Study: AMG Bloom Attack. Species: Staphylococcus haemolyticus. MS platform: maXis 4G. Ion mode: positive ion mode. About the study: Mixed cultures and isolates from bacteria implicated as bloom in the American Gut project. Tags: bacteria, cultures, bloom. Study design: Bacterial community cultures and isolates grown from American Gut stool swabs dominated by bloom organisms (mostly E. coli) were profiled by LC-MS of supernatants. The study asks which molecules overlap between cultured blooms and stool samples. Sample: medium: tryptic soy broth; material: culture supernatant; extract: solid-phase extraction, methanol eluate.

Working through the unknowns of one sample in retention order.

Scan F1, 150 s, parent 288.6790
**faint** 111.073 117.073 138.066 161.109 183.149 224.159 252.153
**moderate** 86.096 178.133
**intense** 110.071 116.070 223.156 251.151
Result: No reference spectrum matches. No formula scored well. Fragments with one fitting formula: 86.096 C5H12N+.

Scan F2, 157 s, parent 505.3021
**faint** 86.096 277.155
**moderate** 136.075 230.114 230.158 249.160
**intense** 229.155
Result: Tentatively CCC(C)C(NC(=O)C1CCCN1C(=O)C(NC(=O)C(N)Cc1ccc(O)cc1)C(C)CC)C(=O)O or a related isomer (C26H40N4O6, [M+H]+). Likely class: Polypeptides.
Chance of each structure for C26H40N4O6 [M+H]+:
- CCC(C)C(NC(=O)C1CCCN1C(=O)C(NC(=O)C(N)Cc1ccc(O)cc1)C(C)CC)C(=O)O, p=38%
- CCC(C)C(NC(=O)C1CCCN1C(=O)C(CC(C)C)NC(=O)C(N)Cc1ccc(O)cc1)C(=O)O (in silico), p=3%
- CCC(C)C(NC(=O)C(N)Cc1ccc(O)cc1)C(=O)N1CCCC1C(=O)NC(CC(C)C)C(=O)O (in silico), p=3%
- none of these, p=56%
Annotated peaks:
- m/z 86.096 C5H12N+
- m/z 136.075 C8H10NO+
- m/z 229.155 C11H21N2O3+
- m/z 230.114 C9H16N3O4+
- m/z 249.160 C14H21N2O2+

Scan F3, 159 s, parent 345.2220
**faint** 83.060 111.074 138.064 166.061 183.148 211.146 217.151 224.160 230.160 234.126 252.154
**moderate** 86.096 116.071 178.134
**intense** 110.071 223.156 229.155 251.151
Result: Reads as magnesium adduct ion (MgC13H34N2O5Na+).

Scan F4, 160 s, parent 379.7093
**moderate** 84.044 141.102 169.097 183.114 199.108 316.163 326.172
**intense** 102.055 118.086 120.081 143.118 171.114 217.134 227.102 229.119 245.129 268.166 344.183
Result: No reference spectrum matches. No formula scored well. Fragments with one fitting formula: 118.086 C5H12NO2+, 102.055 C4H8NO2+.

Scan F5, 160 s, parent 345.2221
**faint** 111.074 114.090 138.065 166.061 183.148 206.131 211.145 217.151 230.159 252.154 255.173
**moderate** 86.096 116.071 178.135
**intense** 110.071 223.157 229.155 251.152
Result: Reads as magnesium adduct ion (MgC13H34N2O5Na+).

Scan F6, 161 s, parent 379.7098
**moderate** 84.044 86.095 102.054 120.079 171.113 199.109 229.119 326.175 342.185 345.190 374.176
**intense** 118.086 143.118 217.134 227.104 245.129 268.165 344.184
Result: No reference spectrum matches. No formula scored well. Fragments with one fitting formula: 118.086 C5H12NO2+, 102.054 C4H8NO2+, 86.095 C5H12N+.

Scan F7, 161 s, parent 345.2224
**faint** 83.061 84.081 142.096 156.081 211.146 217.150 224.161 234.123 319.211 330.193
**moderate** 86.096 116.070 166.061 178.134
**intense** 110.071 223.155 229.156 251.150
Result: Reads as magnesium adduct ion (MgC13H34N2O5Na+).

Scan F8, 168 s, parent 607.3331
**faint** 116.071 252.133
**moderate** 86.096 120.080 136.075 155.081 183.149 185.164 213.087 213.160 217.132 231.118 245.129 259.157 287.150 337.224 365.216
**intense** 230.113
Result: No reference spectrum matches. No formula scored well. Fragments with one fitting formula: 116.071 C5H10NO2+, 86.096 C5H12N+.

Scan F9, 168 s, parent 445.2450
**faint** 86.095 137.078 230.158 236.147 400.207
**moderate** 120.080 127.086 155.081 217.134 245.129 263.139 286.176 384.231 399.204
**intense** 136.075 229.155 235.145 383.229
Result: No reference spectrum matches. No formula scored well. Mass differences fit C2H6O to 399.204. Fragments with one fitting formula: 86.095 C5H12N+.

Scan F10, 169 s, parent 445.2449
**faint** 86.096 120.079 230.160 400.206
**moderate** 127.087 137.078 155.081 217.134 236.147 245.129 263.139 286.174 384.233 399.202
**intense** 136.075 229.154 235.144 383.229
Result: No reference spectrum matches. Ranked ion formulas (unconfirmed): C23H33N4O5+ 0.10. Mass differences fit C2H6O to 399.202. Fragments with one fitting formula: 86.096 C5H12N+.

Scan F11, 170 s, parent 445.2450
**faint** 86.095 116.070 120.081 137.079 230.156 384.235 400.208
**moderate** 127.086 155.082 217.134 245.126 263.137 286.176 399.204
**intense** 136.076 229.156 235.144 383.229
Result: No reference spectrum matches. Ranked ion formulas (unconfirmed): C23H33N4O5+ 0.10. Mass differences fit C2H6O to 399.204. Fragments with one fitting formula: 116.070 C5H10NO2+, 86.095 C5H12N+.

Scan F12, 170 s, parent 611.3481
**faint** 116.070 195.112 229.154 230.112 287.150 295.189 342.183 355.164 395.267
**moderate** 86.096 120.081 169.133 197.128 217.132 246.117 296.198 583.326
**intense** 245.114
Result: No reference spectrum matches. No formula scored well. Fragments with one fitting formula: 120.081 C8H10N+, 116.070 C5H10NO2+, 86.096 C5H12N+.

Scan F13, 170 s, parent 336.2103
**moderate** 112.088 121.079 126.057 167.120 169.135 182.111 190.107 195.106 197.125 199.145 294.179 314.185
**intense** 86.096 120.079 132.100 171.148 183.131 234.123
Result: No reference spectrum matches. No formula scored well. Fragments with one fitting formula: 169.135 C9H17N2O+, 86.096 C5H12N+.

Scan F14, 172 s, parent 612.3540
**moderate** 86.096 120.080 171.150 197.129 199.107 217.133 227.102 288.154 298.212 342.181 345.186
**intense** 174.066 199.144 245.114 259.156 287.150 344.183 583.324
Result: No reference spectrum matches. No formula scored well. Fragments with one fitting formula: 86.096 C5H12N+.

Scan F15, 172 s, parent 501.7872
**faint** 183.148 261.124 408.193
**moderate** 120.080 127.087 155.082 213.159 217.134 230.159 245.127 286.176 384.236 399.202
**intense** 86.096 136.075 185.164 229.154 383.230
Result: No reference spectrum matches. No formula scored well. Fragments with one fitting formula: 86.096 C5H12N+.

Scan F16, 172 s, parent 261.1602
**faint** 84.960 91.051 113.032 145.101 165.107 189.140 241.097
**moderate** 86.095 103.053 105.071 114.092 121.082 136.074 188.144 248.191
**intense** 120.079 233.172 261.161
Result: Tentative composition C15H21N2O2+. Likely class: Carboxylic acids and derivatives.
Annotated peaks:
- m/z 86.095 C5H12N+
- m/z 91.051 C2H7N2O2+
- m/z 103.053 C8H7+
- m/z 105.071 C8H9+
- m/z 114.092 C6H12NO+
- m/z 120.079 C8H10N+
- m/z 136.074 C8H10NO+
- m/z 145.101 C11H13+
- m/z 188.144 C13H18N+ loss of C2H3NO2
- m/z 189.140 C12H17N2+ loss of C3H4O2
- m/z 261.161 C15H21N2O2+ precursor

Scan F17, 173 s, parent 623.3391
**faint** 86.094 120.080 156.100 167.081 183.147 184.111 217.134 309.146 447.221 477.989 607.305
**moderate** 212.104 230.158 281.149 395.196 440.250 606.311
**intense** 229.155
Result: Ion C29H47N6O9+, likely [M+H]+ of C29H46N6O9; structure open.
Annotated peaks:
- m/z 120.080 C8H10N+
- m/z 156.100 C8H14NO2+
- m/z 167.081 C8H11N2O2+
- m/z 184.111 C13H14N+
- m/z 217.134 C13H17N2O+
- m/z 229.155 C11H21N2O3+
- m/z 606.311 C29H44N5O9+ loss of NH3
- m/z 607.305 C28H43N6O9+ loss of CH4

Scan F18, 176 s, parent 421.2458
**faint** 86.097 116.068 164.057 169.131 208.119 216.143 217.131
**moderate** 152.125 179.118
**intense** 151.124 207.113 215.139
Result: Ion C21H33N4O5+, likely [M+H]+ of C21H32N4O5; structure open. Likely class: Carboxylic acids and derivatives.
Annotated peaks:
- m/z 86.097 C5H12N+
- m/z 151.124 C9H15N2+
- m/z 179.118 C10H15N2O+
- m/z 207.113 C11H15N2O2+
- m/z 215.139 C10H19N2O3+

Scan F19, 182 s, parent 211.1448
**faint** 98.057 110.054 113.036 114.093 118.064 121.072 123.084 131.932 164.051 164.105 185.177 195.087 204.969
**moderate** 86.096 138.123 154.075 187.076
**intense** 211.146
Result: Tentatively Cyclo(proline-leucine), CC(C)CC1NC(=O)C2CCCN2C1=O or a related isomer (C11H18N2O2, [M+H]+).

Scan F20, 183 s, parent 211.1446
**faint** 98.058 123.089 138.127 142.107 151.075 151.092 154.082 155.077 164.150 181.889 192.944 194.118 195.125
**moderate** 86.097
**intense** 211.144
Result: Tentative composition C11H19N2O2+.
Annotated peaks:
- m/z 86.097 C5H12N+
- m/z 98.058 C5H8NO+
- m/z 138.127 C9H16N+ loss of C2H3NO2
- m/z 151.075 C9H11O2+ loss of C2H8N2
- m/z 194.118 C11H16NO2+ loss of NH3
- m/z 211.144 C11H19N2O2+ precursor

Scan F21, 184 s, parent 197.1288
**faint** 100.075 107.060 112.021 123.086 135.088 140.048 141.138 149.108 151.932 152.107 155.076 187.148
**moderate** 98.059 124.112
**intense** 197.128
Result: Tentative composition C10H17N2O2+.
Chance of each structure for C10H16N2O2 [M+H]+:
- CC(C)C1C(=O)NC2CCCN2C1=O, p=7%
- CCCC1NC(=O)C2CCCN2C1=O, p=4%
- none of these, p=89%
Annotated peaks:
- m/z 98.059 C5H8NO+ loss of C5H9NO
- m/z 100.075 C5H10NO+ loss of C5H7NO
- m/z 107.060 C6H7N2+ loss of C4H10O2
- m/z 124.112 C8H14N+ loss of C2H3NO2
- m/z 141.138 C8H17N2+ loss of C2O2
- m/z 149.108 C9H13N2+ loss of CH4O2
- m/z 152.107 C9H14NO+ loss of CH3NO
- m/z 197.128 C10H17N2O2+ precursor

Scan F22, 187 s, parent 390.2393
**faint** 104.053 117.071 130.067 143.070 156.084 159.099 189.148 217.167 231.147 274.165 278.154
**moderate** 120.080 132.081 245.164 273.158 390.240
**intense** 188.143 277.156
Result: Tentative composition C21H32N3O4+.
Annotated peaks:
- m/z 117.071 C9H9+
- m/z 120.080 C8H10N+
- m/z 132.081 C9H10N+
- m/z 143.070 C7H11O3+
- m/z 188.143 C13H18N+
- m/z 231.147 C14H19N2O+
- m/z 245.164 C15H21N2O+
- m/z 273.158 C16H21N2O2+
- m/z 278.154 C19H20NO+
- m/z 390.240 C21H32N3O4+ precursor

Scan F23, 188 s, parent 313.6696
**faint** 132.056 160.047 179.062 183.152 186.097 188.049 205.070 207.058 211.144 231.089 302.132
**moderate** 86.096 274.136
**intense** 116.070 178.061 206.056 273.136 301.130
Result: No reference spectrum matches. No formula scored well. Fragments with one fitting formula: 86.096 C5H12N+.

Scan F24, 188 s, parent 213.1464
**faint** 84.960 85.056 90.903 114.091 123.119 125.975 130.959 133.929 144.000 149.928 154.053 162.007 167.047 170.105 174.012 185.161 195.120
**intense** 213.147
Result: Tentative composition C10H22NaO3+. Another ion of the same compound would help confirm this.

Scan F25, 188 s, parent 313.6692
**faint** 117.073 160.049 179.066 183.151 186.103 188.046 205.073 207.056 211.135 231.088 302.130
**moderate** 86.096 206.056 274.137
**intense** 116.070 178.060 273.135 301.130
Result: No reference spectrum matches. No formula scored well. Fragments with one fitting formula: 86.096 C5H12N+.
